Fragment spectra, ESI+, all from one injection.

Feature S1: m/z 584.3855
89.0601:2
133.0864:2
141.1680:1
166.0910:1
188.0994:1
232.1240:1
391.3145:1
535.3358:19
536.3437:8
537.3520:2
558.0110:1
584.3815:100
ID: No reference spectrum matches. No confident formula. Fragments with one fitting formula: 133.0864 C6H13O3+, 89.0601 C4H9O2+. RT = 8.4 min

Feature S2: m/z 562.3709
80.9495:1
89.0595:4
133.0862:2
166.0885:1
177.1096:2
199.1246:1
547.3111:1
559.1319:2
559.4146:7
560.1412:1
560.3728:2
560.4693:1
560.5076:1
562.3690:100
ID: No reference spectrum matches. No confident formula. Fragments with one fitting formula: 133.0862 C6H13O3+, 89.0595 C4H9O2+. Possible markers: 133.0862 (polyethylene glycol unit), 89.0595 (polyethylene glycol unit). RT = 8.4 min

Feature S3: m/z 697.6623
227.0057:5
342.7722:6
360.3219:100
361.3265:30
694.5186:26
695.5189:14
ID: Best ion formula, uncertain: C44H86N2NaO2+. Another ion of the same compound would help confirm this. RT = 9.3 min

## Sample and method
Source: Homo sapiens
Acquired on: maXis
Preparation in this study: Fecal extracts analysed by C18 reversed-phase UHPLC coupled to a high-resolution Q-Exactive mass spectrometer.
Sample: material: feces; clinical group: ulcerative colitis
Project: IBD Severity Part 2 Human Samples
